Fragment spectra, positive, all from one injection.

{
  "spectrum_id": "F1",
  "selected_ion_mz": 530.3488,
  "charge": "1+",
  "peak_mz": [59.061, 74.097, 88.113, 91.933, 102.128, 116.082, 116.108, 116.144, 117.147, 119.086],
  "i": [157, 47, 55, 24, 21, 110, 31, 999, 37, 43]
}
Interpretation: Small ions: 116.144 C7H18N+, 88.113 C5H14N+, 59.061 C2H7N2+. No formula scored well. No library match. Observed at 2.1 min.

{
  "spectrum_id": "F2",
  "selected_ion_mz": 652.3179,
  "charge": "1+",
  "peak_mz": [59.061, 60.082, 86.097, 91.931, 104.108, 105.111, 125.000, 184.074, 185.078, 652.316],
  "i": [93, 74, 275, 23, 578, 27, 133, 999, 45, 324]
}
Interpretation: Small ions: 104.108 C5H14NO+, 86.097 C5H12N+, 60.082 C3H10N+, 59.061 C2H7N2+. Commonly read as 104.108 (choline), though other structures fit. No formula scored well. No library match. Observed at 2.5 min.

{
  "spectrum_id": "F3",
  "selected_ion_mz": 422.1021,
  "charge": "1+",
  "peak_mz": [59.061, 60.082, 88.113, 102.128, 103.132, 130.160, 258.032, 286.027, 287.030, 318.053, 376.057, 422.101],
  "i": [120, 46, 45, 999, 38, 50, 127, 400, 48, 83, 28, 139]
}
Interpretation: [M+H]+ of C20H20ClNO7, probably O-Des[2-aminoethyl]-O-carboxymethyl dehydroamlodipine, CCOC(=O)c1c(COCC(=O)O)nc(C)c(C(=O)OC)c1-c1ccccc1Cl. Observed at 1.8 min.

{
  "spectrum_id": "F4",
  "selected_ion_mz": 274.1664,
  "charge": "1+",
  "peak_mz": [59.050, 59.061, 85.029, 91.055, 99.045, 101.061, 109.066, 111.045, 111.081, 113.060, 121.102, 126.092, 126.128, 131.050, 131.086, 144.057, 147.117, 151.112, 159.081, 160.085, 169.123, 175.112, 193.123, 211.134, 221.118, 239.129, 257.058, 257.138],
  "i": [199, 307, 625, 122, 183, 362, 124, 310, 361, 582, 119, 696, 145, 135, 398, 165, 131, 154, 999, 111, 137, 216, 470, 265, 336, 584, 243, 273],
  "ann": ["C3H7O+", "", "C4H5O2+", "C7H7+", "C5H7O2+", "C5H9O2+", "C7H9O+", "C6H7O2+", "C7H11O+", "C6H9O2+", "C9H13+", "", "", "C9H7O+", "C10H11+", "", "C11H15+", "C10H15O+", "C11H11O+", "", "C10H17O2+", "C12H15O+", "C12H17O2+", "C12H19O3+", "C13H17O3+", "C13H19O4+", "", "C13H21O5+"]
}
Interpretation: Ion formula probably C13H24NO5+. Observed at 1.9 min.

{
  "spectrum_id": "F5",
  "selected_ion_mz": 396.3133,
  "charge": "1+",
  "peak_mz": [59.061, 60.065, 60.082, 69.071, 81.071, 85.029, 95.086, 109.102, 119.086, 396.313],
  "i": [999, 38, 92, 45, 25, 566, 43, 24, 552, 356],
  "ann": ["", "", "C3H10N+", "C5H9+", "", "C4H5O2+", "C7H11+", "", "C9H11+", "C23H42NO4+ precursor"]
}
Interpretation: Ion formula probably C23H42NO4+. Observed at 2.7 min.

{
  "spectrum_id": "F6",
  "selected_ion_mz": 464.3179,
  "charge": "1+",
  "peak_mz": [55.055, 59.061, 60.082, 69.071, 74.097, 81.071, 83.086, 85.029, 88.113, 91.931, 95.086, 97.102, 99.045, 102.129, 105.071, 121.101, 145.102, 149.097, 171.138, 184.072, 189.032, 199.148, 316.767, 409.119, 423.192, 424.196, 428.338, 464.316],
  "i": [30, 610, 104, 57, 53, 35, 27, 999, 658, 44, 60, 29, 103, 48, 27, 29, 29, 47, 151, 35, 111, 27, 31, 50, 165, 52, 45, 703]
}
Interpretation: Small ions: 95.086 C7H11+, 88.113 C5H14N+, 85.029 C4H5O2+, 74.097 C4H12N+, 69.071 C5H9+, 60.082 C3H10N+, 59.061 C2H7N2+. Commonly read as 85.029 (the acylcarnitine marker), though other structures fit. No formula scored well. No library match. Observed at 2.7 min.

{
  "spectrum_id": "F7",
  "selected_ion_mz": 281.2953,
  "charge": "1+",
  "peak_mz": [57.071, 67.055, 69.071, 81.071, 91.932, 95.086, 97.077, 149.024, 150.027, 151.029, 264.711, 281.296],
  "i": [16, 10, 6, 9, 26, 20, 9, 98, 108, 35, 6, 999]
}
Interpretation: Small ions: 97.077 C5H9N2+, 95.086 C7H11+, 81.071 C6H9+, 69.071 C5H9+, 67.055 C5H7+, 57.071 C4H9+. No formula scored well. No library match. Observed at 3.8 min.

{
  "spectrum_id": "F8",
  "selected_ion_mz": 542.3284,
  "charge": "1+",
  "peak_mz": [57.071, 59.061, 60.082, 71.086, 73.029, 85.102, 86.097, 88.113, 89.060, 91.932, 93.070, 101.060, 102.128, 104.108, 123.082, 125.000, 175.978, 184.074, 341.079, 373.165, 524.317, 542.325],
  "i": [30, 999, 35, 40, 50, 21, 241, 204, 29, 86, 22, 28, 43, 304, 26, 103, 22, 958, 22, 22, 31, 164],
  "ann": ["", "", "", "C5H11+", "C3H5O2+", "", "C5H12N+", "C5H14N+", "", "", "", "", "C6H16N+", "C5H14NO+", "", "C2H6O4P+", "", "C5H15NO4P+", "", "", "", "C28H49NO7P+ precursor"]
}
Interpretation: The ion is C28H49NO7P+. Likely class: Glycerophospholipids. A better scan would help confirm this. Observed at 2.7 min.

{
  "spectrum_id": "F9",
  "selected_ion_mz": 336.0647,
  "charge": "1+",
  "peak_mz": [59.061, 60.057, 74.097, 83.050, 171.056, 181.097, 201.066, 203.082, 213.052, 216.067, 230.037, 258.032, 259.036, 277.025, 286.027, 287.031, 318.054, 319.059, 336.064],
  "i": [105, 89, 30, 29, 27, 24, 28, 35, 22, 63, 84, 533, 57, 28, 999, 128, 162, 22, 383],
  "ann": ["", "", "", "", "", "", "", "", "", "C12H10NO3+", "C13H9ClNO+", "C14H9ClNO2+", "", "", "C15H9ClNO3+", "", "C16H13ClNO4+", "", "C16H15ClNO5+ precursor"]
}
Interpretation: [M+H]+ of C16H14ClNO5; a weak lead is COC(=O)c1c(C)nc(CO)c(C(=O)O)c1-c1ccccc1Cl or something close to it. Observed at 1.6 min.
Chance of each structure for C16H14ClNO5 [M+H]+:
  COC(=O)c1c(C)nc(CO)c(C(=O)O)c1-c1ccccc1Cl, p=0.41
  not listed, p=0.59

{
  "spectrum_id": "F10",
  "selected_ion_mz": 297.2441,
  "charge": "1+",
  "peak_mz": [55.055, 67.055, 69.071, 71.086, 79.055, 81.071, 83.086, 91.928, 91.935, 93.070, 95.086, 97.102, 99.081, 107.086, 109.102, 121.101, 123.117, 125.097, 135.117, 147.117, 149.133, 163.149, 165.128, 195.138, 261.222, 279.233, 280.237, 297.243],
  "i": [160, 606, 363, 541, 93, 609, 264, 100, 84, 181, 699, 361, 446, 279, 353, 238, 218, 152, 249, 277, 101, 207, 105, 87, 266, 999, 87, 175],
  "ann": ["C4H7+", "C5H7+", "C5H9+", "C5H11+", "C6H7+", "C6H9+", "C6H11+", "", "", "C7H9+", "C7H11+", "C7H13+", "C6H11O+", "C8H11+", "C8H13+", "C9H13+", "C9H15+", "C8H13O+", "C10H15+", "C11H15+", "C11H17+", "C12H19+", "C11H17O+", "C12H19O2+", "C18H29O+", "C18H31O2+", "", "C18H33O3+ precursor"]
}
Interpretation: The ion is C18H33O3+. A better scan would help confirm this. Observed at 2.6 min.

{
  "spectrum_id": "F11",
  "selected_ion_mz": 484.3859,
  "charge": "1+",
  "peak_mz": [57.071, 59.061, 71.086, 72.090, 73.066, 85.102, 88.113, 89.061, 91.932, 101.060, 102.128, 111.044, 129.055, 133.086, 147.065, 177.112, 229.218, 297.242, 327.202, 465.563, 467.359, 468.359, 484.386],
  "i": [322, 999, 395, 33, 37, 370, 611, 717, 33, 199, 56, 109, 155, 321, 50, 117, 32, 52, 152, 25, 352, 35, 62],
  "ann": ["C4H9+", "", "C5H11+", "", "", "C6H13+", "", "C4H9O2+", "", "C5H9O2+", "", "C6H7O2+", "C6H9O3+", "C6H13O3+", "C6H11O4+", "C8H17O4+", "", "", "C14H31O8+", "", "C24H51O8+", "", "C24H54NO8+ precursor"]
}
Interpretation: The ion is C24H54NO8+. Likely class: Organooxygen compounds. Observed at 3.0 min.

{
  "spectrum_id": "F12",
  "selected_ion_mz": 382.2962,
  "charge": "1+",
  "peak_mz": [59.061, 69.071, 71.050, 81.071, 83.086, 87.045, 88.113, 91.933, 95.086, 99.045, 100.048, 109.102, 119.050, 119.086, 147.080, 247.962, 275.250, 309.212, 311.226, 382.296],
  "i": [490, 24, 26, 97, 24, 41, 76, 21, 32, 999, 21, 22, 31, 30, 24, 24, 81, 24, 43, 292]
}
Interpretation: Small ions: 88.113 C5H14N+, 81.071 C6H9+, 59.061 C2H7N2+. No formula scored well. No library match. Observed at 2.4 min.

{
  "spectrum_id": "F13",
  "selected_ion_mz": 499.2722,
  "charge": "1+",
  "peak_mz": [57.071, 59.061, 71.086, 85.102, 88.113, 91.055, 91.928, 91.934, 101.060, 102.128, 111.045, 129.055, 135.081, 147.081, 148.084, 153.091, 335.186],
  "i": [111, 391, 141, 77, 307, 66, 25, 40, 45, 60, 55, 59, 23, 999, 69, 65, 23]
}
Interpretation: Small ions: 102.128 C6H16N+, 91.055 C7H7+, 88.113 C5H14N+, 85.102 C6H13+, 71.086 C5H11+, 59.061 C2H7N2+, 57.071 C4H9+. No formula scored well. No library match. Observed at 2.8 min.

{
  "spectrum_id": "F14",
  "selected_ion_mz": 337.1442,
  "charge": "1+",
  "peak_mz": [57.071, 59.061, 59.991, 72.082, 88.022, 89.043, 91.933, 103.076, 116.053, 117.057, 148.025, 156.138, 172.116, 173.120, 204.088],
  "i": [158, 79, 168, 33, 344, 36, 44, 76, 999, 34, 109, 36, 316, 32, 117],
  "ann": ["C4H9+", "C2H7N2+", "CH2NS+", "", "C3H6NS+", "", "", "", "C5H10NS+", "", "C5H10NS2+", "", "C9H18NS+", "", "C9H18NS2+"]
}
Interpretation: Ion formula probably C14H29N2OS3+. Observed at 3.4 min.

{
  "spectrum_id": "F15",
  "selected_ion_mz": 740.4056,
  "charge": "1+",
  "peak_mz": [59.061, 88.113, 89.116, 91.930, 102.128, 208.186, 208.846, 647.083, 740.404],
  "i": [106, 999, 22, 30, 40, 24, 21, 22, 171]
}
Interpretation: Small ions: 88.113 C5H14N+, 59.061 C2H7N2+. No formula scored well. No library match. Observed at 3.6 min.

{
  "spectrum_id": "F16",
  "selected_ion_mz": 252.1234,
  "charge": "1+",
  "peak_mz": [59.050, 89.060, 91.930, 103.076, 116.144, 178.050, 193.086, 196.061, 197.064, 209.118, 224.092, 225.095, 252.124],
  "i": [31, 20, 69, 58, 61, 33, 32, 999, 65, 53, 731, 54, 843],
  "ann": ["", "", "", "C5H11O2+", "", "", "", "C9H10NO4+", "", "C12H17O3+", "C11H14NO4+", "", "C13H18NO4+ precursor"]
}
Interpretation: [M+H]+ of C13H17NO4, probably CCOC(=O)c1cc(C(=O)OCC)c(C)nc1C. Likely class: Pyridines and derivatives. Observed at 2.3 min.
Chance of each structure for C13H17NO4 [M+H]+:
  CCOC(=O)c1cc(C(=O)OCC)c(C)nc1C, p=0.71
  diethyl 2-ethylpyridine-3,5-dicarboxylate, CCOC(=O)c1cnc(CC)c(C(=O)OCC)c1, p=0.08
  not listed, p=0.21

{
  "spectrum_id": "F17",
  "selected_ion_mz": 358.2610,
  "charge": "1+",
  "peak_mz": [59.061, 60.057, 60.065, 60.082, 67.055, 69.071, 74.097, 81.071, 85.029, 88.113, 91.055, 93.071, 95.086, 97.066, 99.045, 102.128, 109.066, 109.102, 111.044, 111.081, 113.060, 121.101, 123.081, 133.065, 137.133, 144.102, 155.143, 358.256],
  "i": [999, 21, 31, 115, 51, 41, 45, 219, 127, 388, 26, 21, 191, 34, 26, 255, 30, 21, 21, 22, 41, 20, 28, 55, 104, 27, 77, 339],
  "ann": ["", "", "", "C3H10N+", "C5H7+", "C5H9+", "C4H12N+", "C6H9+", "C4H5O2+", "C5H14N+", "", "", "C7H11+", "", "", "C6H16N+", "", "", "", "", "C6H9O2+", "", "", "C9H9O+", "C10H17+", "", "C10H19O+", ""]
}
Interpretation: Ion formula probably C19H36NO5+. This ion alone may not settle the call. Observed at 1.9 min.

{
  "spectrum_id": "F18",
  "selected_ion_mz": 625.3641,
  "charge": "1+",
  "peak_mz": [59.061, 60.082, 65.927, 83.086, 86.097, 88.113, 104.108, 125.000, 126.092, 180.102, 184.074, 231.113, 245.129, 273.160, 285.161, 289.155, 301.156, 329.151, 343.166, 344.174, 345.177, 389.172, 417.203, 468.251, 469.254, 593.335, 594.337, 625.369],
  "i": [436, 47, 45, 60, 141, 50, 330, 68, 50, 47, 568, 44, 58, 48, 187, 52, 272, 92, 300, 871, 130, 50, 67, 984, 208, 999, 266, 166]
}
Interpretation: Small ions: 104.108 C5H14NO+, 86.097 C5H12N+, 83.086 C6H11+, 59.061 C2H7N2+. Commonly read as 104.108 (choline), though other structures fit. No formula scored well. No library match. Observed at 1.9 min.

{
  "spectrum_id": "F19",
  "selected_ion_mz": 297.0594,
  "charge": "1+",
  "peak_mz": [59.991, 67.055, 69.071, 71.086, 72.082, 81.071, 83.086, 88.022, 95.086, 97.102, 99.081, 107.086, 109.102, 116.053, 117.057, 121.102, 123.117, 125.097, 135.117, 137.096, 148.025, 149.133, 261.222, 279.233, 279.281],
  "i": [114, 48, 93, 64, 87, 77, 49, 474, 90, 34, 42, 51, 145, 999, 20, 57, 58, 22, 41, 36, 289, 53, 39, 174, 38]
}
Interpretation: Small ions: 107.086 C8H11+, 95.086 C7H11+, 81.071 C6H9+, 72.082 C4H10N+, 71.086 C5H11+, 69.071 C5H9+. No formula scored well. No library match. Observed at 2.4 min.

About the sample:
Organism: Homo sapiens
MS platform: Q-Exactive
Preparation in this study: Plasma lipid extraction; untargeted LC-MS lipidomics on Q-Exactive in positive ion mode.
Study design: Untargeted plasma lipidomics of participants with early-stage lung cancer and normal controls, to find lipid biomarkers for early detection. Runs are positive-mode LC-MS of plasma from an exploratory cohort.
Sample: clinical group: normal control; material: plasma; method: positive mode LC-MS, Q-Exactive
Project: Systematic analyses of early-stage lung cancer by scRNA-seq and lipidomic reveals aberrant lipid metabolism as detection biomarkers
